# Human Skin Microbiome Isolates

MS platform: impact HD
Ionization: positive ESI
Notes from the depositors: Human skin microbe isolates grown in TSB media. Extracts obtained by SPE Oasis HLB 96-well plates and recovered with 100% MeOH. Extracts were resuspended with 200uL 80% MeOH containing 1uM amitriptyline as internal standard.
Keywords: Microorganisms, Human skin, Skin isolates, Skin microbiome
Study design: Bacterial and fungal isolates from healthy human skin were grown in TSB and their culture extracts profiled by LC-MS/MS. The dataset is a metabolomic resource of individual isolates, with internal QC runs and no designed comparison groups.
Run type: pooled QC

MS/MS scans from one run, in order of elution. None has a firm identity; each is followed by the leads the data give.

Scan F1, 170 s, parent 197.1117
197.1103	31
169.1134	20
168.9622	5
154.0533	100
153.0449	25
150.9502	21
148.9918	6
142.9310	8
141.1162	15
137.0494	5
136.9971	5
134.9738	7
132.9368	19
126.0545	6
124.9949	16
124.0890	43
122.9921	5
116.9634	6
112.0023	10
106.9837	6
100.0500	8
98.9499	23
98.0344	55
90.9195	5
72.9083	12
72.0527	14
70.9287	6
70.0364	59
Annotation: Formula: undetermined. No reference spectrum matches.

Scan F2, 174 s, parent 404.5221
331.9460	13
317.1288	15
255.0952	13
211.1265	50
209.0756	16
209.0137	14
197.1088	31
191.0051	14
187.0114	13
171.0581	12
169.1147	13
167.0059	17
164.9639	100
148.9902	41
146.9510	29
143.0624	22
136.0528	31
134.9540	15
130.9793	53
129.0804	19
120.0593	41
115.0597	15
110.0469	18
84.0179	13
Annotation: Likely inorganic or metal-containing ion. This scan alone may not settle the call.

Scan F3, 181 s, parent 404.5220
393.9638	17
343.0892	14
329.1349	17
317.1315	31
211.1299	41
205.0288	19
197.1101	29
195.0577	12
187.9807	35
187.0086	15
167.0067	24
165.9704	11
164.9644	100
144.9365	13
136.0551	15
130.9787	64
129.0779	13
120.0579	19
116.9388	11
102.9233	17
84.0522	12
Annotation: Likely inorganic or metal-containing ion. This scan alone may not settle the call.

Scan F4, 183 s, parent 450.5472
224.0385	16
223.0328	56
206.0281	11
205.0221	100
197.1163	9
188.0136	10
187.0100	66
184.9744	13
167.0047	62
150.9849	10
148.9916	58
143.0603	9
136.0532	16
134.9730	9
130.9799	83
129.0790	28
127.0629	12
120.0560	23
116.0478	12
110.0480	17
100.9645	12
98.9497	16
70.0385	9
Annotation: Formula: undetermined. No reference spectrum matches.

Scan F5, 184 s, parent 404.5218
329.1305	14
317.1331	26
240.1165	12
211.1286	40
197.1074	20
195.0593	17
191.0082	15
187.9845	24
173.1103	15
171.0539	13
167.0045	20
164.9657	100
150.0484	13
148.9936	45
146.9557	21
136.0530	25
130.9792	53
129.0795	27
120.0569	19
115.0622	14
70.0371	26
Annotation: Likely inorganic or metal-containing ion. This scan alone may not settle the call.

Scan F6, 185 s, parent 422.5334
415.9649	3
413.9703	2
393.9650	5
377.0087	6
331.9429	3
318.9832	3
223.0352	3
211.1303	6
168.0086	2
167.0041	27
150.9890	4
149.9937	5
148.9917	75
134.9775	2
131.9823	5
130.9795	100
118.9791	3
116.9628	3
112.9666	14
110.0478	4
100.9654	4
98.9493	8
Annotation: Likely inorganic or metal-containing ion.

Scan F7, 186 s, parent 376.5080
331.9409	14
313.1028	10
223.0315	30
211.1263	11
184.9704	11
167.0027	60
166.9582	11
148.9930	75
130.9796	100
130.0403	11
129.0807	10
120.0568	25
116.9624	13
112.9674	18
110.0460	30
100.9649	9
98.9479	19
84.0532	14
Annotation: Likely inorganic or metal-containing ion. This scan alone may not settle the call.

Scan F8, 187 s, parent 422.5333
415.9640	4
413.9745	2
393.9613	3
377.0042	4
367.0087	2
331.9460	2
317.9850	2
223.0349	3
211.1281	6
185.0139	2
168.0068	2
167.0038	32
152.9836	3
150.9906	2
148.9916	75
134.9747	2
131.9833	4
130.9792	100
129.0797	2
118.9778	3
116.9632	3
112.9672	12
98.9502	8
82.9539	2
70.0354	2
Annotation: Likely inorganic or metal-containing ion.

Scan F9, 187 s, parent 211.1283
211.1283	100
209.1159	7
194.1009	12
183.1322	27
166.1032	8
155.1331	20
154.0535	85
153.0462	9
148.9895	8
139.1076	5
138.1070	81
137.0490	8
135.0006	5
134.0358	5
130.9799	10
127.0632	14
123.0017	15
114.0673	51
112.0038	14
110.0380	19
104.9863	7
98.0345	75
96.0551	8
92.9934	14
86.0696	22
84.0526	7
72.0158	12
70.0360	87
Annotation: Mass differences fit NH3 to 194.1009, CO to 183.1322. Formula: undetermined. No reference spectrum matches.

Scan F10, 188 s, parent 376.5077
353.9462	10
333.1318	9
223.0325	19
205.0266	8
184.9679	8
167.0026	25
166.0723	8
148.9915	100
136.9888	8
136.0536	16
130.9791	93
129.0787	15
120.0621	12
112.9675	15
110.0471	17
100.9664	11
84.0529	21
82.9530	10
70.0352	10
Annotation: Likely inorganic or metal-containing ion. This scan alone may not settle the call.

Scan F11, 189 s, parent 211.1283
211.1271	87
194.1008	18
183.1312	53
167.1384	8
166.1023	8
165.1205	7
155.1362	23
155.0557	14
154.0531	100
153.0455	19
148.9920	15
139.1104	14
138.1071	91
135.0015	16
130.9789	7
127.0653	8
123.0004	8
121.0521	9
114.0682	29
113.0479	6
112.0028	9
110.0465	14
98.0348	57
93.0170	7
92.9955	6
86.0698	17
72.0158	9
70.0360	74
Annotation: Mass differences fit NH3 to 194.1008. Formula: undetermined. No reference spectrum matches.

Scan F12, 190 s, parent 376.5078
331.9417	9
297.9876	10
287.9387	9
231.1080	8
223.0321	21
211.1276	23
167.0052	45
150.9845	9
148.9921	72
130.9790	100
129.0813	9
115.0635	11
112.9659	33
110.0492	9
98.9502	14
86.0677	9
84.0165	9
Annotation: Likely inorganic or metal-containing ion. This scan alone may not settle the call.

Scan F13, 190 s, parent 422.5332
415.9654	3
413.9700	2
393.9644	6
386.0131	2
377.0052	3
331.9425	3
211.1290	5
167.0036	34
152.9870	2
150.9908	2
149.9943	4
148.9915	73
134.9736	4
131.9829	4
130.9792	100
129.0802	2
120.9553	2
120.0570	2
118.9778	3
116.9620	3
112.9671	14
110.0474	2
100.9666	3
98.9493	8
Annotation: Likely inorganic or metal-containing ion.

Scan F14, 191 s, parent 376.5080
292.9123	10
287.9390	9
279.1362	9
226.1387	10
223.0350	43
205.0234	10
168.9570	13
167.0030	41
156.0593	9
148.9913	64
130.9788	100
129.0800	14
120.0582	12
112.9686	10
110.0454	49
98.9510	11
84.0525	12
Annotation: Likely inorganic or metal-containing ion. This scan alone may not settle the call.

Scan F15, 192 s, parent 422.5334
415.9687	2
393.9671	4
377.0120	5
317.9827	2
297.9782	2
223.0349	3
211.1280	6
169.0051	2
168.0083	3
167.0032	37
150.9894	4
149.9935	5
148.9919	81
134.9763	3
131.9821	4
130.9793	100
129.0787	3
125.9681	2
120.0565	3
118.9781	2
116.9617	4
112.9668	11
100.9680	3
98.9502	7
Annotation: Likely inorganic or metal-containing ion.
